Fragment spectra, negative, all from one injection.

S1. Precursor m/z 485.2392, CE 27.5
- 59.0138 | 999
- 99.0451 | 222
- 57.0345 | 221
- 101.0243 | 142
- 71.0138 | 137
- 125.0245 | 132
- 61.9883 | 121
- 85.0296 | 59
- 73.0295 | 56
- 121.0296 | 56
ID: Ion formula probably C24H37O10-. (p = 0.57).
Peak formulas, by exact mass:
125.0245 C6H5O3-
121.0296 C7H5O2-
101.0243 C4H5O3-
99.0451 C5H7O2-
85.0296 C4H5O2-
73.0295 C3H5O2-
71.0138 C3H3O2-
59.0138 C2H3O2-
57.0345 C3H5O-

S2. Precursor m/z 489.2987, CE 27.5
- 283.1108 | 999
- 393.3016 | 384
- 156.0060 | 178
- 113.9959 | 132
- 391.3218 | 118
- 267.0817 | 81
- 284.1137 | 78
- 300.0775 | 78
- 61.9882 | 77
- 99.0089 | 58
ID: Mass differences fit H3PO4 to 391.3218. Small ions: 99.0089 C4H3O3-.

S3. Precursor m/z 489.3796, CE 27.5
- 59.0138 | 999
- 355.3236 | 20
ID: Ion formula probably C27H53O7-. (p = 0.78).
Peak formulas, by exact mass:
59.0138 C2H3O2-

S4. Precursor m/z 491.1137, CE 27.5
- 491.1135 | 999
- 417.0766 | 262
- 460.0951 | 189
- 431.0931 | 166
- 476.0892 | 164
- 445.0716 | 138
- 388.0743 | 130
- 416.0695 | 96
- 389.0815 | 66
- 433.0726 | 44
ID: Ion formula probably C30H19O7-. (p = 0.73).
Peak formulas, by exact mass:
491.1135 precursor
460.0951 C29H16O6-•
431.0931 C28H15O5- loss of C2H4O2

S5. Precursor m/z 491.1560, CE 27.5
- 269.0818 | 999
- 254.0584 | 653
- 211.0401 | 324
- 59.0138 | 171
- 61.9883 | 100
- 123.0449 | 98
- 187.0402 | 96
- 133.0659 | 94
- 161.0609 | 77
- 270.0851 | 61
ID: C24H27O11-; most likely C22H24O9 as [M+CH3COO]-. No structure assigned. (p = 0.78).
Peak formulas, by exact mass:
269.0818 C16H13O4-
254.0584 C15H10O4-•
211.0401 C13H7O3-
187.0402 C11H7O3-
161.0609 C10H9O2-
133.0659 C9H9O-
123.0449 C7H7O2-
59.0138 C2H3O2-

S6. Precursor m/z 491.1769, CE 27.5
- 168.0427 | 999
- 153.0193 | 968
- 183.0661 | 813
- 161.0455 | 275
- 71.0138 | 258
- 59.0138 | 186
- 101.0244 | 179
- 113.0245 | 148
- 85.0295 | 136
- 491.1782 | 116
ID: [M-H]- of C21H32O13; a weak lead is COc1cc(OC2OC(CO)C(O)C(O)C2OC2OC(C)C(O)C(O)C2O)cc(OC)c1OC or something close to it. (p = 0.50).
Chance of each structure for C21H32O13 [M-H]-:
COc1cc(OC2OC(CO)C(O)C(O)C2OC2OC(C)C(O)C(O)C2O)cc(OC)c1OC, p=0.10
none of these, p=0.90
Peak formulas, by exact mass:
491.1782 precursor
183.0661 C9H11O4-
168.0427 C8H8O4-•
161.0455 C6H9O5-
153.0193 C7H5O4-
113.0245 C5H5O3-
101.0244 C4H5O3-
85.0295 C4H5O2-
71.0138 C3H3O2-
59.0138 C2H3O2-

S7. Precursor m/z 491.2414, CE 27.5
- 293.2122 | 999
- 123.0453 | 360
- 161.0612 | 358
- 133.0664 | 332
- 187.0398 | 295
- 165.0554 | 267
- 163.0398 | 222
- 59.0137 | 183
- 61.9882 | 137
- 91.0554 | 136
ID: Small ions: 123.0453 C7H7O2-, 91.0554 C7H7-, 59.0137 C2H3O2-.

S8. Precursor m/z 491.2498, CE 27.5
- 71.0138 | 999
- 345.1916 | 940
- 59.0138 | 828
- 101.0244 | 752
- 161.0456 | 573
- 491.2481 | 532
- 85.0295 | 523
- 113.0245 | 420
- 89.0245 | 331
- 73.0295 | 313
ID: C23H39O11-; most likely C21H36O9 as [M+CH3COO]-. No structure assigned. (p = 0.81).
Peak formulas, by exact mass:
491.2481 precursor
161.0456 C6H9O5-
113.0245 C5H5O3-
101.0244 C4H5O3-
89.0245 C3H5O3-
85.0295 C4H5O2-
73.0295 C3H5O2-
71.0138 C3H3O2-
59.0138 C2H3O2-

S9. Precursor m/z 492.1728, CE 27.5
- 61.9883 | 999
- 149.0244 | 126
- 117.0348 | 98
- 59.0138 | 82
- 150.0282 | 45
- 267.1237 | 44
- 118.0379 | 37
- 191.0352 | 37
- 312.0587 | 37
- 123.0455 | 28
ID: Small ions: 149.0244 C8H5O3-, 59.0138 C2H3O2-.

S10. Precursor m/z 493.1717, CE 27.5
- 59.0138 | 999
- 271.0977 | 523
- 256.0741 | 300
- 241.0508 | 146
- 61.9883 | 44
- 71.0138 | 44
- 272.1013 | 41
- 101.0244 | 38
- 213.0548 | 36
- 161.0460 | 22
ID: C24H29O11-; most likely C22H26O9 as [M+CH3COO]-. No structure assigned. (p = 0.79).
Peak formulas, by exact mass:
271.0977 C16H15O4-
256.0741 C15H12O4-•
241.0508 C14H9O4-
71.0138 C3H3O2-
59.0138 C2H3O2-

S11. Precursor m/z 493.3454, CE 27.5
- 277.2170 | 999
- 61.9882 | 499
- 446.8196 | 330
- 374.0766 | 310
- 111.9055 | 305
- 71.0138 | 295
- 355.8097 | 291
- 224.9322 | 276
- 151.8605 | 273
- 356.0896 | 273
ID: Small ions: 71.0138 C3H3O2-.

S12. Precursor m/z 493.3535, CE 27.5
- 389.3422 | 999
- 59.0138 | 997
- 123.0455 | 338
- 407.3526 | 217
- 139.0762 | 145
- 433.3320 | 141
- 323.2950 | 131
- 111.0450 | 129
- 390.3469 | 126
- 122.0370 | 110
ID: The ion is C29H49O6-. (p = 0.95).
Peak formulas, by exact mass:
139.0762 C8H11O2-
123.0455 C7H7O2-
122.0370 C7H6O2-•
111.0450 C6H7O2-
59.0138 C2H3O2-

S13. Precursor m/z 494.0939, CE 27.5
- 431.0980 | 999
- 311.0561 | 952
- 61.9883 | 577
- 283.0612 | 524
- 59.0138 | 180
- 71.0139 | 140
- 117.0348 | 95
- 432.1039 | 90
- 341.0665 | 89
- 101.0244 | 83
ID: Ion formula probably C21H20NO13-. (p = 0.69).
Peak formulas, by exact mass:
341.0665 C18H13O7-
311.0561 C17H11O6-
283.0612 C16H11O5-
117.0348 C8H5O-
101.0244 C4H5O3-
71.0139 C3H3O2-
59.0138 C2H3O2-

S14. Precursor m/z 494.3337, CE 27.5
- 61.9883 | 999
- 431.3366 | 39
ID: Candidate ion formulas, none certain: C24H48NO9- 0.68.

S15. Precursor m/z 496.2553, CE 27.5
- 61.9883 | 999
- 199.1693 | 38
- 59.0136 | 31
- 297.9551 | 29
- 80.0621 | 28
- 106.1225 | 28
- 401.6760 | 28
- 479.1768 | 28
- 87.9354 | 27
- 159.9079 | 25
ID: Ion formula probably C25H38NO9-. (p = 0.60).

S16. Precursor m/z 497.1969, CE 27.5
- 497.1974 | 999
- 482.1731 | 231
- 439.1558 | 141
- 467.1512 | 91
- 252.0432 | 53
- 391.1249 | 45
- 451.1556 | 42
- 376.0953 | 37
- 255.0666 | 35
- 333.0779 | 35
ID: Ion formula probably C31H29O6-. (p = 0.61).
Peak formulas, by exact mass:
497.1974 precursor
467.1512 C29H23O6- loss of C2H6
451.1556 C29H23O5- loss of C2H6O
439.1558 C28H23O5- loss of C3H6O
376.0953 C22H16O6-•
333.0779 C20H13O5-
255.0666 C15H11O4-
252.0432 C15H8O4-•

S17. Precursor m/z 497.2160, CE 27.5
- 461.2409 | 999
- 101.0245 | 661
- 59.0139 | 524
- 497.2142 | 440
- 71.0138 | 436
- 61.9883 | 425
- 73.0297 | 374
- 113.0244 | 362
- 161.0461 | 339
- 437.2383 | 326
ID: Mass differences fit HCl to 461.2409. Small ions: 161.0461 C6H9O5-, 113.0244 C5H5O3-, 101.0245 C4H5O3-, 73.0297 C3H5O2-, 71.0138 C3H3O2-, 59.0139 C2H3O2-. Often a marker: 161.0461 (hexose fragment), 113.0244 (hexuronic acid or hexose fragment); isomers are possible.

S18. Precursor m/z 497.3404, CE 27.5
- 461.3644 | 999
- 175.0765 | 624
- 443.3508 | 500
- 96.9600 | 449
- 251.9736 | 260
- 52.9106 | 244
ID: Ion formula probably C29H50ClO4-. (p = 0.69).
Peak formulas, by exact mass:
461.3644 C29H49O4- loss of HCl
175.0765 C11H11O2-

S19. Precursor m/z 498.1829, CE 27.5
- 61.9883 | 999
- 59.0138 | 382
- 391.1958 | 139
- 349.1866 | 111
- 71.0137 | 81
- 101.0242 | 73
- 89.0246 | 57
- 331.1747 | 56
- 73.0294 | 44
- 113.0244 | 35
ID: Small ions: 101.0242 C4H5O3-, 89.0246 C3H5O3-, 71.0137 C3H3O2-, 59.0138 C2H3O2-.

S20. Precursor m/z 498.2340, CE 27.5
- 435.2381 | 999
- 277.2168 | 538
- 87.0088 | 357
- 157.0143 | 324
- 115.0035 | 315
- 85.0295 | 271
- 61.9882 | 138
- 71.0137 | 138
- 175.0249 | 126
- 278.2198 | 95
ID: Ion formula probably C24H36NO10-. (p = 0.51).
Peak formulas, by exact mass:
175.0249 C6H7O6-
157.0143 C6H5O5-
115.0035 C4H3O4-
87.0088 C3H3O3-
85.0295 C4H5O2-
71.0137 C3H3O2-

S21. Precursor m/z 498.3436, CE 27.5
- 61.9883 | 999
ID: Ion formula probably C27H48NO7-. (p = 0.85).

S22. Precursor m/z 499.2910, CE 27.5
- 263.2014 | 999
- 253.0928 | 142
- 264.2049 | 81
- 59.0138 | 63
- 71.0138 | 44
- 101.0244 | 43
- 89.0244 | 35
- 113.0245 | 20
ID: C26H43O9-; most likely C26H44O9 as [M-H]-. No structure assigned. (p = 0.79).
Peak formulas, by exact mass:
263.2014 C17H27O2-
253.0928 C9H17O8-
101.0244 C4H5O3-
71.0138 C3H3O2-
59.0138 C2H3O2-

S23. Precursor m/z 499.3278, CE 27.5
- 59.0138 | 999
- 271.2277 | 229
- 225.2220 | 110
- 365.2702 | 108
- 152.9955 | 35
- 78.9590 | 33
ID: Ion formula probably C27H47O8-. (p = 0.67).
Peak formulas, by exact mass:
365.2702 C22H37O4-
271.2277 C16H31O3-
225.2220 C15H29O-
59.0138 C2H3O2-

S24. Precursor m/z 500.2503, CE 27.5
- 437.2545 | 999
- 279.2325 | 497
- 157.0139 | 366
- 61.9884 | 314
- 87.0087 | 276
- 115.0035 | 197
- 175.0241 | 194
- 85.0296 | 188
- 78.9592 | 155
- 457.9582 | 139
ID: Small ions: 115.0035 C4H3O4-, 87.0087 C3H3O3-, 85.0296 C4H5O2-.

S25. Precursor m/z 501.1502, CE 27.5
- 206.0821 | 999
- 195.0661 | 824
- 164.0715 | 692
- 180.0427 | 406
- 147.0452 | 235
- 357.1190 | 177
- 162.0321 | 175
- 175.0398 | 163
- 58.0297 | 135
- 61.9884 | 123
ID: Small ions: 58.0297 C2H4NO-.

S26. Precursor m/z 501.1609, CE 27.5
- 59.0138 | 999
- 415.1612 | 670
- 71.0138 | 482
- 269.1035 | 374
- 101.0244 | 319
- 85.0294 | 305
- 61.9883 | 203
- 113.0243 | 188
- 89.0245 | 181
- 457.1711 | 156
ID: Ion formula probably C22H29O13-. (p = 0.85).
Peak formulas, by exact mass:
415.1612 C19H27O10- loss of C3H2O3
269.1035 C13H17O6-
113.0243 C5H5O3-
101.0244 C4H5O3-
89.0245 C3H5O3-
85.0294 C4H5O2-
71.0138 C3H3O2-
59.0138 C2H3O2-

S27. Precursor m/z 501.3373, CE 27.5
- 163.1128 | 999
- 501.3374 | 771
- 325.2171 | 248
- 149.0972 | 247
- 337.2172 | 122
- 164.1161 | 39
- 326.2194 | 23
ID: [M-H]- of C34H46O3; a weak lead is Cc1cc(Cc2cc(C(C)(C)C)cc(Cc3cc(C)cc(C(C)(C)C)c3O)c2O)c(O)c(C(C)(C)C)c1 or something close to it. (p = 0.50).
Chance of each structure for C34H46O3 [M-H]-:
Cc1cc(Cc2cc(C(C)(C)C)cc(Cc3cc(C)cc(C(C)(C)C)c3O)c2O)c(O)c(C(C)(C)C)c1, p=0.42
Cc1cc(C(C)(C)C)cc(Cc2cc(C(C)(C)C)cc(Cc3cc(C(C)(C)C)cc(C)c3O)c2O)c1O, p=0.29
Cc1cc(Cc2ccc(C(C)(C)C)c(Cc3cc(C)cc(C(C)(C)C)c3O)c2O)c(O)c(C(C)(C)C)c1, p=0.04
none of these, p=0.25
Peak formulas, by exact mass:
501.3374 precursor
337.2172 C23H29O2-
163.1128 C11H15O-
149.0972 C10H13O-

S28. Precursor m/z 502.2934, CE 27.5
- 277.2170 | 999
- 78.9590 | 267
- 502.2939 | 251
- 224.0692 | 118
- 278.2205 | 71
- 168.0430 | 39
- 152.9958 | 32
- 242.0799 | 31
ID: C25H45NO7P-; most likely C25H46NO7P as [M-H]-. No structure assigned.

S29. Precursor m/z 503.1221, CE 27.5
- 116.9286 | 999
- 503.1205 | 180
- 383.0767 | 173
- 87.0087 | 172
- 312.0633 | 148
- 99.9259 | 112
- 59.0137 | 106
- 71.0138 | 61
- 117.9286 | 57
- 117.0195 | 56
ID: Small ions: 117.0195 C4H5O4-, 87.0087 C3H3O3-, 71.0138 C3H3O2-, 59.0137 C2H3O2-.

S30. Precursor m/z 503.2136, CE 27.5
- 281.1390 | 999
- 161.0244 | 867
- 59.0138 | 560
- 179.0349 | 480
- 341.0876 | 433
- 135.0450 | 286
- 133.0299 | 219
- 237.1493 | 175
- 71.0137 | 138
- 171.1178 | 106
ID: The ion is C23H35O12-. (p = 0.92).
Peak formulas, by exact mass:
341.0876 C15H17O9-
237.1493 C14H21O3-
179.0349 C9H7O4-
171.1178 C13H15-
161.0244 C9H5O3-
135.0450 C8H7O2-
133.0299 C8H5O2-
71.0137 C3H3O2-
59.0138 C2H3O2-

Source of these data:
Source given for the study: Arundina graminifolia
Instrument: Q Exactive
Dataset: Reference metabolome of Arundina graminifolia, several tissues, redundant spectra removed
